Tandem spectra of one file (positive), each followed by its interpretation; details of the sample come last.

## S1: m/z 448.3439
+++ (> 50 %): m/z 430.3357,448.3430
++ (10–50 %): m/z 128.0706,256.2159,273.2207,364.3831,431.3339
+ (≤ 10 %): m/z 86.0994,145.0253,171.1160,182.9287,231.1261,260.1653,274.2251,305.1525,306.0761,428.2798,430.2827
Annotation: Best ion formula, uncertain: C27H46NO4+. Elutes at 3.7 min.

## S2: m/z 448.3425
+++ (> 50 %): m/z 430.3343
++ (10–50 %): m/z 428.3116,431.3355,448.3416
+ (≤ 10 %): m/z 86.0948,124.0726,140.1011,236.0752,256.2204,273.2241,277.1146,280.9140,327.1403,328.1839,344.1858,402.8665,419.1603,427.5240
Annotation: Best ion formula, uncertain: C27H46NO4+. A better scan would help confirm this. Elutes at 3.5 min.

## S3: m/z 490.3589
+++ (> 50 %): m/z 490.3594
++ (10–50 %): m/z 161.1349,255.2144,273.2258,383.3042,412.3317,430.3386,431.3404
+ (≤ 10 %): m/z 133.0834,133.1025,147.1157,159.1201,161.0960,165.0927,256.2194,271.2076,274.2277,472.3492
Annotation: Losses from the precursor: H2O to 472.3492, C2H4O2 to 430.3386. Elutes at 4.1 min.

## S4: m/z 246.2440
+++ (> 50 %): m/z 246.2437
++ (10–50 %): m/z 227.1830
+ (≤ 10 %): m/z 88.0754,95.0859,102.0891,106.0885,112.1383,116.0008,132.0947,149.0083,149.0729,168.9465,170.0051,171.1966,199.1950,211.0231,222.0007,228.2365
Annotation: Best ion formula, uncertain: C14H32NO2+. A better scan would help confirm this. Elutes at 4.0 min.

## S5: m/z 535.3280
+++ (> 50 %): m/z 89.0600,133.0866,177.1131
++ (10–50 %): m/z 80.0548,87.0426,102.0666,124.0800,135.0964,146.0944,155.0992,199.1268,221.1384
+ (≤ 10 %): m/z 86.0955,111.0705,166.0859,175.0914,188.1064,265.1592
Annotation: Small ions: 133.0866 C6H13O3+, 89.0600 C4H9O2+, 86.0955 C5H12N+. Commonly read as 133.0866 (polyethylene glycol unit), 89.0600 (polyethylene glycol unit), though other structures fit. Elutes at 3.8 min.

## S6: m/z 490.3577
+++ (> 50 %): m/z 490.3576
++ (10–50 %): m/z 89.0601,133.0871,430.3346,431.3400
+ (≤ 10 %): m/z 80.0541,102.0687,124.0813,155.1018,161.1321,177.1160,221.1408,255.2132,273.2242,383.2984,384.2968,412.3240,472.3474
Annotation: Losses from the precursor: H2O to 472.3474, C2H4O2 to 430.3346. Small ions: 161.1321 C12H17+, 89.0601 C4H9O2+. Commonly read as 89.0601 (polyethylene glycol unit), though other structures fit. Elutes at 4.1 min.

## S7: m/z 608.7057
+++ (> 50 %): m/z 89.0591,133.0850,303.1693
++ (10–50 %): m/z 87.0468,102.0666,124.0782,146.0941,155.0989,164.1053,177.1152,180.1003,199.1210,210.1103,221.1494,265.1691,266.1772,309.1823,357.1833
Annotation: Small ions: 89.0591 C4H9O2+. Commonly read as 89.0591 (polyethylene glycol unit), though other structures fit. Elutes at 3.9 min.

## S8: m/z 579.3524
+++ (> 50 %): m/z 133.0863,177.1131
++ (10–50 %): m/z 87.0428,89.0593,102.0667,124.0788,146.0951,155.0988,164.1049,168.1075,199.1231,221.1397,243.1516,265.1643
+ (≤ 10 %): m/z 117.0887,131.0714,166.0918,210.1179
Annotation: Small ions: 133.0863 C6H13O3+, 89.0593 C4H9O2+. Commonly read as 133.0863 (polyethylene glycol unit), 89.0593 (polyethylene glycol unit), though other structures fit. Elutes at 3.8 min.

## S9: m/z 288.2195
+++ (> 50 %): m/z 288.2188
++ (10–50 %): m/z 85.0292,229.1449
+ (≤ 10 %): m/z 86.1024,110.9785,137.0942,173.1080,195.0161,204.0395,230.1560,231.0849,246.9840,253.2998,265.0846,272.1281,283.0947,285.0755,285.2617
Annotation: Losses from the precursor: C3H9N to 229.1449. Small ions: 85.0292 C4H5O2+. Elutes at 3.6 min.

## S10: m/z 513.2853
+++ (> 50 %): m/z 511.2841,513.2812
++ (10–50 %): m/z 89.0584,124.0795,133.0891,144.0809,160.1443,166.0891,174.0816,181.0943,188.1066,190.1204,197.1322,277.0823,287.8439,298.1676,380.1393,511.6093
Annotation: Small ions: 160.1443 C7H18N3O+, 144.0809 C10H10N+. Elutes at 3.7 min.

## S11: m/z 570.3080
+++ (> 50 %): m/z 570.3107 [C29H48NO8S+ precursor]
++ (10–50 %): m/z 510.2900 [C27H44NO6S+ (loss of C2H4O2)]
+ (≤ 10 %): m/z 124.0790,145.1041 [C8H17S+],255.2135 [C16H31S+],256.2148,353.1805,365.2801,394.3082 [C27H40NO+],412.3239,430.3374,463.2528 [C26H39O5S+],464.2506,472.3414 [C29H46NO4+ (loss of H2O4S)],492.2808,493.2851,511.2915,552.2900
Annotation: C29H48NO8S+; most likely C29H47NO8S as [M+H]+. No structure assigned. Class: Steroids and steroid derivatives. A better scan would help confirm this. Elutes at 3.7 min.

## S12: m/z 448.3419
+++ (> 50 %): m/z 430.3329 [C27H44NO3+ (loss of H2O)]
++ (10–50 %): m/z 431.3373,448.3395 [C27H46NO4+ precursor]
+ (≤ 10 %): m/z 128.0665,167.0679,184.0054,234.1221,255.2070,273.2266,274.2355,335.6750,355.1090,383.3048,393.0390,426.2177,430.2635,432.3355,446.6756
Annotation: Best ion formula, uncertain: C27H46NO4+. Elutes at 3.7 min.

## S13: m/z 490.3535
+++ (> 50 %): m/z 490.3542 [C29H48NO5+ precursor]
++ (10–50 %): m/z 80.0541,89.0586,102.0675,124.0814,133.0874,146.0950,155.0993,177.1123,273.2230,430.3331 [C27H44NO3+ (loss of C2H4O2)],431.3357
+ (≤ 10 %): m/z 144.0775,161.1316 [C12H17+],199.1229,255.2109 [C19H27+],412.3218 [C27H42NO2+ (loss of C2H6O3)],472.3423 [C29H46NO4+ (loss of H2O)]
Annotation: Best ion formula, uncertain: C29H48NO5+. Elutes at 4.1 min.

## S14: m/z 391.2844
+++ (> 50 %): m/z 355.2618 [C24H35O2+ (loss of 2 H2O)]
++ (10–50 %): m/z 159.1161 [C12H15+],337.2524 [C24H33O+ (loss of 3 H2O)],356.2671,371.2572,373.2723 [C24H37O3+ (loss of H2O)],374.2769
+ (≤ 10 %): m/z 119.0859 [C9H11+],121.1028,133.0990,145.1012 [C11H13+],147.1146,207.1364 [C13H19O2+],213.1608,261.1861 [C17H25O2+],319.2473,389.2648,391.2808 [C24H39O4+ precursor]
Annotation: [M+H-H2O]+ of C24H40O5; probably cholic acid, CC(CCC(=O)O)C1CCC2C3C(O)CC4CC(O)CCC4(C)C3CC(O)C12C or a near isomer. Class: Steroids and steroid derivatives. Elutes at 4.0 min.
Chance of each structure: cholic acid, CC(CCC(=O)O)C1CCC2C3C(O)CC4CC(O)CCC4(C)C3CC(O)C12C as [M+H-H2O]+ (35%); CC(CCC(=O)O)C1CCC2C3CCC4CC(O)CCC4(C)C34OC4CC12C as [M+H]+ (4%); 3beta-Hydroxy-11-oxo-5beta-cholan-24-oic Acid, CC(CCC(=O)O)C1CCC2C3CCC4CC(O)CCC4(C)C3C(=O)CC12C as [M+H]+ (4%); CC(CCC(=O)O)C1CCC2C3C(O)CC4CC(O)CCC4(C)C3C(O)CC12C as [M+H-H2O]+ (4%); 3alpha,12alpha,15alpha-Trihydroxy-5beta-cholan-24-oic Acid, CC(CCC(=O)O)C1CC(O)C2C3CCC4CC(O)CCC4(C)C3CC(O)C12C as [M+H-H2O]+ (4%); not listed (49%)

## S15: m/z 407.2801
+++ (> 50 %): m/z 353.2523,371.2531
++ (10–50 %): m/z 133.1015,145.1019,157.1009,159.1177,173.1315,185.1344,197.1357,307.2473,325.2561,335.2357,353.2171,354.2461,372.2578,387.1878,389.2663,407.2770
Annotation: Composition C24H39O5+; not identified further. Elutes at 3.6 min.

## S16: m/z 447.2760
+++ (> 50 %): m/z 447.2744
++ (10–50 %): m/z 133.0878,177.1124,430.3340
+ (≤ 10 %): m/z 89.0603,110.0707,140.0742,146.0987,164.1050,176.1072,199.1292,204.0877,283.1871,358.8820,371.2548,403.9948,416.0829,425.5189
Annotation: Small ions: 110.0707 C5H8N3+, 89.0603 C4H9O2+. Commonly read as 110.0707 (histidine immonium), 89.0603 (polyethylene glycol unit), though other structures fit. Elutes at 3.6 min.

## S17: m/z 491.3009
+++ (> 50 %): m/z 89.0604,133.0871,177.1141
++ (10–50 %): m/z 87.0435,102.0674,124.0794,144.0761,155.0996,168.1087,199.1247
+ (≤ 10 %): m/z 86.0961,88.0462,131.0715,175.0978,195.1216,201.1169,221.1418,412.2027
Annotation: Small ions: 144.0761 C5H10N3O2+, 89.0604 C4H9O2+, 87.0435 C4H7O2+, 86.0961 C5H12N+. Commonly read as 89.0604 (polyethylene glycol unit), though other structures fit. Elutes at 3.7 min.

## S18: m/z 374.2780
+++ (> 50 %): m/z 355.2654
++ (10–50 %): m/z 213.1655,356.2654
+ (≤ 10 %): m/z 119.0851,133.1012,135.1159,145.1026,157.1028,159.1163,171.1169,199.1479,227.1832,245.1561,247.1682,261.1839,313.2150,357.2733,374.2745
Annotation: Losses from the precursor: H2O to 356.2654. Small ions: 171.1169 C13H15+, 133.1012 C10H13+, 119.0851 C9H11+. Elutes at 4.0 min.

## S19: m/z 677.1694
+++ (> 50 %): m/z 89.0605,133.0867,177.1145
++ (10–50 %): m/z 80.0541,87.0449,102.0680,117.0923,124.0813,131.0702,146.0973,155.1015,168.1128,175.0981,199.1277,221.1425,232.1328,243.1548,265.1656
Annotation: Small ions: 146.0973 C10H12N+, 133.0867 C6H13O3+, 89.0605 C4H9O2+, 87.0449 C4H7O2+. Commonly read as 133.0867 (polyethylene glycol unit), 89.0605 (polyethylene glycol unit), though other structures fit. Elutes at 4.1 min.

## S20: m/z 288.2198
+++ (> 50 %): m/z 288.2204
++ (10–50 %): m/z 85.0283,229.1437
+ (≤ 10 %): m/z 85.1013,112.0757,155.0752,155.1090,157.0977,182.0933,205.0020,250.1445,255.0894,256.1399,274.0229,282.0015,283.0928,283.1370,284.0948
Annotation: Small ions: 85.1013 C6H13+, 85.0283 C4H5O2+. Elutes at 3.6 min.

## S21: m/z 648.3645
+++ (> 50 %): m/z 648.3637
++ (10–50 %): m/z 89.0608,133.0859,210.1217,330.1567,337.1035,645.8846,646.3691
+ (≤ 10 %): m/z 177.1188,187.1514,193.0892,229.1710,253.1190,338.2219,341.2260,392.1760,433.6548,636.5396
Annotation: No confident match or formula. Elutes at 3.6 min.

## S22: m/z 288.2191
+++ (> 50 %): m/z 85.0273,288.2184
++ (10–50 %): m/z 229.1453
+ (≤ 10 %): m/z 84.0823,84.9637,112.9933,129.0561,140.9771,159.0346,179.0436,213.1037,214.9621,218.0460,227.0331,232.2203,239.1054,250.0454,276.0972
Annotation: Composition C15H30NO4+; not identified further. A better scan would help confirm this. Elutes at 3.6 min.

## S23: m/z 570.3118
+++ (> 50 %): m/z 570.3088 [C29H48NO8S+ precursor]
++ (10–50 %): m/z 255.2141 [C16H31S+],353.1794 [C19H29O4S+],394.3137,412.3242,510.2868 [C27H44NO6S+ (loss of C2H4O2)]
+ (≤ 10 %): m/z 161.1339,413.3239,430.3279,431.3340,454.3365 [C26H48NO3S+],463.2520 [C26H39O5S+],472.3434 [C29H46NO4+ (loss of H2O4S)],474.3503,492.2774 [C27H42NO5S+ (loss of C2H6O3)],511.2931,512.2867,552.2972 [C29H46NO7S+ (loss of H2O)]
Annotation: C29H48NO8S+; most likely C29H47NO8S as [M+H]+. No structure assigned. Elutes at 3.6 min.

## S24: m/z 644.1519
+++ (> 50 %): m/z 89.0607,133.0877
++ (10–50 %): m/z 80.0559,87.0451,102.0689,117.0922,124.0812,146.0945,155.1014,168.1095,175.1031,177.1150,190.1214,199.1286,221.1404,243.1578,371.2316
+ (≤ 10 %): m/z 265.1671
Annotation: Small ions: 89.0607 C4H9O2+, 87.0451 C4H7O2+. Commonly read as 89.0607 (polyethylene glycol unit), though other structures fit. Elutes at 4.1 min.

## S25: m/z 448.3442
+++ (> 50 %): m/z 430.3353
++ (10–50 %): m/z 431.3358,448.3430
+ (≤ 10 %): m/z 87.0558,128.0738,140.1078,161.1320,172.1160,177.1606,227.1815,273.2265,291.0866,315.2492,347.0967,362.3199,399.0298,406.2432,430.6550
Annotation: Composition C27H46NO4+; not identified further. A better scan would help confirm this. Elutes at 3.7 min.

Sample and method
Species: Homo sapiens
Mass spectrometer: impact
Study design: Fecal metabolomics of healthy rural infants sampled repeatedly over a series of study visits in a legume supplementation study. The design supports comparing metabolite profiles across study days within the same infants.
Material: feces
Clinical group: healthy
Time: day 18
Extract: ethanol-water (9:1)
Method: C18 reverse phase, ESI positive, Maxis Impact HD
Data set: Malawi Legume Study
Tags: Stool, metabolomics
